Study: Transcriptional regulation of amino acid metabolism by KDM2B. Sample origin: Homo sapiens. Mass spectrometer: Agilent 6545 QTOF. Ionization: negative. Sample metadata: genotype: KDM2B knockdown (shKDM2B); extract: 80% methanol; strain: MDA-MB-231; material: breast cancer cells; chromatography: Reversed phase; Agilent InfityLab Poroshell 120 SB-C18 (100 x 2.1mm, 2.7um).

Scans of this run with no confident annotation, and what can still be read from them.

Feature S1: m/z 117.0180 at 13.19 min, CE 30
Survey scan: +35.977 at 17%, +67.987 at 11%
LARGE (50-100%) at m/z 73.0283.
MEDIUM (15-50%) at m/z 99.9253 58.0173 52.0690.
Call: Reads as inorganic or metal-containing ion. This scan alone may not settle the call.

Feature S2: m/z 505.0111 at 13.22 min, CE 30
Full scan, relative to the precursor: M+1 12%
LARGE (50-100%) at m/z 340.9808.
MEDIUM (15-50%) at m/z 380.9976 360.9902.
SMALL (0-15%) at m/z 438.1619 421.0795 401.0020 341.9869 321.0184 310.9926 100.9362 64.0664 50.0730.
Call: Reads as inorganic or metal-containing ion. This scan alone may not settle the call.

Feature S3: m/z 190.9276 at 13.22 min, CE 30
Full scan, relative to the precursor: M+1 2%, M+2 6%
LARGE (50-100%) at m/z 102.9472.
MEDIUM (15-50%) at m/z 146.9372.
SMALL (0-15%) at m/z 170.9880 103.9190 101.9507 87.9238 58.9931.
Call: Reads as inorganic or metal-containing ion.

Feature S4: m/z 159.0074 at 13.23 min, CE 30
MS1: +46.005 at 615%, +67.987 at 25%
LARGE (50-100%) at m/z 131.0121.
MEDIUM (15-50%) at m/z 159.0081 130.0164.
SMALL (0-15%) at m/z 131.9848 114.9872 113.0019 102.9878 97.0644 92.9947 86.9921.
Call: C9H3O3-; most likely C9H4O3 as [M-H]-. No structure assigned.

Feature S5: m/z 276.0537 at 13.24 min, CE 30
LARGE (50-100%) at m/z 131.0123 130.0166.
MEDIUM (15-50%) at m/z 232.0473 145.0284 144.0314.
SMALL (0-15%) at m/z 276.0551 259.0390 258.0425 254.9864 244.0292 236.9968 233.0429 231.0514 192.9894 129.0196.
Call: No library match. Candidate ion formulas, none certain: C13H11ClN3O2- 0.17.

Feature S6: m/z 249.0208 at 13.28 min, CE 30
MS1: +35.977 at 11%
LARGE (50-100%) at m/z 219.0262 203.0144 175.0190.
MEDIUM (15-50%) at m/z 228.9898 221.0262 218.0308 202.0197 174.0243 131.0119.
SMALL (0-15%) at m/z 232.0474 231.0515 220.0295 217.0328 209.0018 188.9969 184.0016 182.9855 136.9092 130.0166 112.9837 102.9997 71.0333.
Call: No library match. No confident formula. Losses from the precursor: CH2O2 to 203.0144, C2H2O3 to 175.0190.

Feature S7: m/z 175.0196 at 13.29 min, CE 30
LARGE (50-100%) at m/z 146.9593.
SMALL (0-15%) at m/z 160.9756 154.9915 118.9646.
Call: Reads as inorganic or metal-containing ion.

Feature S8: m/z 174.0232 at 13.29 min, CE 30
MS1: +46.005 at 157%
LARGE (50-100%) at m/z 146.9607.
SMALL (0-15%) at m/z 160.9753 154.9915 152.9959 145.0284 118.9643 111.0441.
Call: Reads as inorganic or metal-containing ion.

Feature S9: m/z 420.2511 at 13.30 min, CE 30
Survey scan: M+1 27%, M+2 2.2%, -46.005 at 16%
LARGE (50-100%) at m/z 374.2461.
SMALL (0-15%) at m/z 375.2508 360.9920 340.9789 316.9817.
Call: Ion formula C22H34N3O5-; adduct and structure open. This scan alone may not settle the call.

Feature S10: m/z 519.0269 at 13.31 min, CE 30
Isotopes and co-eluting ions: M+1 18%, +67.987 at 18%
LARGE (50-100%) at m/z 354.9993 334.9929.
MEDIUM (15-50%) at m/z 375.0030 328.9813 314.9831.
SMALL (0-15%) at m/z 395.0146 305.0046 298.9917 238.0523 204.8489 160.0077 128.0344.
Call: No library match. Candidate ion formulas, none certain: C22H16ClN2O9S- 0.11.

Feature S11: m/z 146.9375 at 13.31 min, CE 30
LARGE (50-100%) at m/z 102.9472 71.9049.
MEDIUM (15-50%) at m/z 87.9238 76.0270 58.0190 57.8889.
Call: Reads as inorganic or metal-containing ion.

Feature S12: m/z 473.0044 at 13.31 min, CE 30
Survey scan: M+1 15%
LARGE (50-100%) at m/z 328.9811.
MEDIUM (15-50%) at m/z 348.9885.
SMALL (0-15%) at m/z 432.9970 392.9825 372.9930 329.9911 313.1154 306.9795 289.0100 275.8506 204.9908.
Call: Reads as inorganic or metal-containing ion. This scan alone may not settle the call.

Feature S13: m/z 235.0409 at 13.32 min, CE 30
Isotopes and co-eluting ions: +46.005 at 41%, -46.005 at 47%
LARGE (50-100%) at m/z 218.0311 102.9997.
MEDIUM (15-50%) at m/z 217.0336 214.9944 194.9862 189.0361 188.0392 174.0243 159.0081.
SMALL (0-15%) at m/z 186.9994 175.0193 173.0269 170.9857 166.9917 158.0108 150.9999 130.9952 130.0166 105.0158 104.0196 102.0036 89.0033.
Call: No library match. No confident formula. Losses from the precursor: C2H4O2 to 175.0193.

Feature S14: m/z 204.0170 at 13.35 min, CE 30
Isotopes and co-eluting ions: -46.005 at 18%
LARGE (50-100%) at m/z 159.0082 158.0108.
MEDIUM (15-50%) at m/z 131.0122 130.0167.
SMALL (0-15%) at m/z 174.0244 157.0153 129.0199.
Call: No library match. No confident formula. Losses from the precursor: CH2O2 to 158.0108, C2H2O3 to 130.0167.

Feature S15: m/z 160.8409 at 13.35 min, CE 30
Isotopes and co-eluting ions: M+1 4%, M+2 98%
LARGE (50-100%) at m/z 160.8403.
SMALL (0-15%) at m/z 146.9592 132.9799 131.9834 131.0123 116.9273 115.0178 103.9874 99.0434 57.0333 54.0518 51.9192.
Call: Reads as inorganic or metal-containing ion. This scan alone may not settle the call.
